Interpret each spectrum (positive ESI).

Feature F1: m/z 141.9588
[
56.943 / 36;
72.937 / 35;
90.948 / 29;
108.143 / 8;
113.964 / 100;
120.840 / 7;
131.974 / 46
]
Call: Likely inorganic or metal-containing ion. It comes off at 11.7 min. CE 30.

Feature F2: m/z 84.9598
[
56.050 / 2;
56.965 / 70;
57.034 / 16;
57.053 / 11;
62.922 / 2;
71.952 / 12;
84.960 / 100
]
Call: Likely inorganic or metal-containing ion. It comes off at 11.7 min. CE 30.

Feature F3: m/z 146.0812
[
55.055 / 20 "C4H7+ (loss of C2H5NO3)";
58.065 / 6 "C3H8N+ (loss of C3H4O3)";
58.995 / 2;
61.011 / 20;
65.006 / 8;
70.065 / 4;
72.081 / 100 "C4H10N+ (loss of C2H2O3)";
75.026 / 4;
75.092 / 7;
81.034 / 5 "C5H5O+ (loss of CH7NO2)";
82.065 / 16 "C5H8N+ (loss of CH2O2 + H2O)";
84.081 / 5 "C5H10N+ (loss of CH2O3)";
86.060 / 3;
87.026 / 14;
98.060 / 13 "C5H8NO+ (loss of CH4O2)";
101.042 / 18;
112.112 / 26;
129.037 / 6;
129.139 / 12;
146.081 / 4 "precursor"
]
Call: C6H12NO3+; most likely C6H11NO3 as [M+H]+. No structure assigned. Class: Carboxylic acids and derivatives. The spectrum may be mixed. It comes off at 11.7 min. CE 30.
Structure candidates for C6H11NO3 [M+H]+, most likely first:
- 2-formamido-3-methylbutanoic acid, CC(C)C(NC=O)C(=O)O 7%
- 3-amino-4-methyl-2-oxopentanoic acid, CC(C)C(N)C(=O)C(=O)O 5%
- N-Isobutyrylglycine, CC(C)C(=O)NCC(=O)O 4%
- not listed 84%

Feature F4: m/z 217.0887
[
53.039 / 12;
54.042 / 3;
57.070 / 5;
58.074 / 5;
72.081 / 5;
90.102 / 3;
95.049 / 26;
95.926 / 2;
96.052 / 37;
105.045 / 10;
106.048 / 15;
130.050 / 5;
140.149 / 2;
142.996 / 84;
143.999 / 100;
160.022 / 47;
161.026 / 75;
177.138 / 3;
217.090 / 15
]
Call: Reads as magnesium adduct ion (MgC4H16N3O4Na+). It comes off at 11.7 min. CE 30.

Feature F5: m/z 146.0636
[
55.055 / 24 "C4H7+ (loss of C2H5NOS)";
61.011 / 14 "C2H5S+ (loss of C4H7NO)";
72.081 / 100 "C4H10N+ (loss of C2H2OS)";
82.065 / 13 "C5H8N+ (loss of CH4OS)";
98.060 / 11 "C5H8NO+ (loss of CH4S)";
101.042 / 12 "C5H9S+ (loss of CH3NO)";
112.112 / 23;
129.139 / 8;
146.063 / 34 "precursor"
]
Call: C6H12NOS+; most likely C6H11NOS as [M+H]+. No structure assigned. Class: Sulfoxides. The spectrum may be mixed. It comes off at 11.7 min. CE 30.
Structure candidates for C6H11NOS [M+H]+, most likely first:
- 5-methylsulfinylpentyl nitrile, C[S+]([O-])CCCCC#N 53%
- not listed 47%

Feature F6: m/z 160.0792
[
53.039 / 14 "C4H5+";
55.055 / 5 "C4H7+";
61.011 / 13 "C2H5S+ (loss of C5H9NO)";
65.006 / 21 "CH5OS+ (loss of C6H9N)";
67.054 / 31 "C5H7+ (loss of C2H7NOS)";
69.070 / 29 "C5H9+ (loss of C2H5NOS)";
70.065 / 7 "C4H8N+ (loss of C3H6OS)";
72.081 / 36 "C4H10N+ (loss of C3H4OS)";
74.990 / 4;
77.039 / 7 "C6H5+ (loss of CH9NOS)";
79.054 / 11 "C6H7+ (loss of CH7NOS)";
95.049 / 71 "C6H7O+ (loss of CH7NS)";
96.081 / 100 "C6H10N+ (loss of CH4OS)";
105.045 / 25;
112.075 / 4;
113.964 / 4;
114.056 / 3;
115.058 / 19 "C6H11S+ (loss of CH3NO)";
126.128 / 6;
132.066 / 7;
142.996 / 43;
160.079 / 81 "precursor"
]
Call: [M+H]+ of C7H13NOS; best candidate, uncertain: 6-methylsulfinylhexanenitrile, C[S+]([O-])CCCCCC#N. It comes off at 11.7 min. CE 30.
Structure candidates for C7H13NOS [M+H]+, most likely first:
- 6-methylsulfinylhexanenitrile, C[S+]([O-])CCCCCC#N 51%
- 6-(methylthio)hexanenitrile oxide, CSCCCCCC#[N+][O-] 7%
- not listed 42%

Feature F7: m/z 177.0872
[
56.050 / 8 "C3H6N+";
88.039 / 7 "C3H6NO2+ (loss of C3H7NO2)";
102.055 / 37 "C4H8NO2+ (loss of C2H5NO2)";
114.055 / 5 "C5H8NO2+ (loss of CH5NO2)";
131.082 / 39 "C5H11N2O2+ (loss of CH2O2)";
132.066 / 49 "C5H10NO3+ (loss of CH3NO)";
134.045 / 10 "C4H8NO4+ (loss of C2H5N)";
159.077 / 30 "C6H11N2O3+ (loss of H2O)";
160.061 / 100 "C6H10NO4+ (loss of NH3)";
177.087 / 81 "precursor"
]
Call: [M+H]+ of C6H12N2O4, probably 2-[2-aminoethyl(carboxymethyl)amino]acetic acid, NCCN(CC(=O)O)CC(=O)O. Class: Carboxylic acids and derivatives. It comes off at 11.7 min. CE 30.
Structure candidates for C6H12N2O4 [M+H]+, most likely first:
- 2-[2-aminoethyl(carboxymethyl)amino]acetic acid, NCCN(CC(=O)O)CC(=O)O 71%
- Ethylenediaminediacetic acid, O=C(O)CNCCNCC(=O)O 4%
- not listed 25%

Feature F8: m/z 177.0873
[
56.050 / 8 "C3H6N+";
88.040 / 9 "C3H6NO2+ (loss of C3H7NO2)";
102.055 / 34 "C4H8NO2+ (loss of C2H5NO2)";
114.055 / 5 "C5H8NO2+ (loss of CH5NO2)";
131.082 / 41 "C5H11N2O2+ (loss of CH2O2)";
132.066 / 45 "C5H10NO3+ (loss of CH3NO)";
134.045 / 12 "C4H8NO4+ (loss of C2H5N)";
159.077 / 27 "C6H11N2O3+ (loss of H2O)";
160.061 / 100 "C6H10NO4+ (loss of NH3)";
177.087 / 77 "precursor"
]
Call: [M+H]+ of C6H12N2O4, probably 2-[2-aminoethyl(carboxymethyl)amino]acetic acid, NCCN(CC(=O)O)CC(=O)O. Class: Carboxylic acids and derivatives. It comes off at 11.7 min. CE 30.
Structure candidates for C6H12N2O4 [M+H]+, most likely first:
- 2-[2-aminoethyl(carboxymethyl)amino]acetic acid, NCCN(CC(=O)O)CC(=O)O 71%
- Ethylenediaminediacetic acid, O=C(O)CNCCNCC(=O)O 4%
- not listed 25%

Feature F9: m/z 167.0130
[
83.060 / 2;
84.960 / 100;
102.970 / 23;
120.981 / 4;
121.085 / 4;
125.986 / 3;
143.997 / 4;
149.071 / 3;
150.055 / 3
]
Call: Likely inorganic or metal-containing ion. It comes off at 11.7 min. CE 30.

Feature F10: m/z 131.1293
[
60.056 / 42;
72.081 / 100 "C4H10N+ (loss of CH5N3)";
84.045 / 13;
85.048 / 60;
97.099 / 9;
111.913 / 10;
114.103 / 16 "C5H12N3+ (loss of NH3)";
131.129 / 17 "precursor"
]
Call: [M+H]+ of C5H14N4; best candidate, uncertain: Agmatine, N=C(N)NCCCCN. Class: Organonitrogen compounds. It comes off at 11.7 min. CE 30.
Structure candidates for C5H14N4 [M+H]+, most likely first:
- Agmatine, N=C(N)NCCCCN 69%
- not listed 31%

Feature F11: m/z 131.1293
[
60.056 / 50;
63.007 / 13;
72.081 / 100 "C4H10N+ (loss of CH5N3)";
83.870 / 11;
84.044 / 12;
85.048 / 69;
114.103 / 25 "C5H12N3+ (loss of NH3)";
131.129 / 18 "precursor"
]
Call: [M+H]+ of C5H14N4; best candidate, uncertain: Agmatine, N=C(N)NCCCCN. Class: Organonitrogen compounds. It comes off at 11.7 min. CE 30.
Structure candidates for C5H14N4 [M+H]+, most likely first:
- Agmatine, N=C(N)NCCCCN 69%
- not listed 31%

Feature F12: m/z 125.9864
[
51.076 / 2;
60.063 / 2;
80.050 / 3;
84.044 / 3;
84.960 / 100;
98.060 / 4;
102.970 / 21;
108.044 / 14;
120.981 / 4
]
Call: Reads as calcium adduct ion (CaC3H4NO2+). It comes off at 11.7 min. CE 30.

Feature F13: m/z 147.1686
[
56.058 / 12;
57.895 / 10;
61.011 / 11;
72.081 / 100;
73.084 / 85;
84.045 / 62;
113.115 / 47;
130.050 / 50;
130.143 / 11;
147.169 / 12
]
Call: The ion is C7H20N3+. The selected precursor is its M+1 isotope peak. The spectrum may be mixed. It comes off at 11.7 min. CE 30.

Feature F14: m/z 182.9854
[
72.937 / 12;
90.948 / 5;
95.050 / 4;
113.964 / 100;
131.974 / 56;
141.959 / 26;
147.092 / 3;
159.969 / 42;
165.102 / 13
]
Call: Likely inorganic or metal-containing ion. It comes off at 11.7 min. CE 30.

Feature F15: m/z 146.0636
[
55.055 / 20 "C4H7+ (loss of C2H5NOS)";
58.065 / 4 "C3H8N+ (loss of C3H4OS)";
61.011 / 18 "C2H5S+ (loss of C4H7NO)";
72.081 / 100 "C4H10N+ (loss of C2H2OS)";
82.065 / 16 "C5H8N+ (loss of CH4OS)";
87.027 / 8 "C4H7S+ (loss of C2H5NO)";
98.060 / 17 "C5H8NO+ (loss of CH4S)";
101.042 / 9 "C5H9S+ (loss of CH3NO)";
112.112 / 21;
129.139 / 6;
146.063 / 33 "precursor"
]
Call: C6H12NOS+; most likely C6H11NOS as [M+H]+. No structure assigned. Class: Sulfoxides. The spectrum may be mixed. It comes off at 11.7 min. CE 30.
Structure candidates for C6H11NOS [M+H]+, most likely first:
- 5-methylsulfinylpentyl nitrile, C[S+]([O-])CCCCC#N 54%
- not listed 46%

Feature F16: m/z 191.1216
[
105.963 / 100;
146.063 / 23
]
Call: Likely inorganic or metal-containing ion. This scan alone may not settle the call. It comes off at 11.7 min. CE 30.

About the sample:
Source: Arabidopsis thaliana
MS platform: Thermo Q Exactive HF hybrid Orbitrap
Material: plant tissue
Method: HILIC amide, positive mode
Title: Arabidopsis Nit1 knockout metabolomics
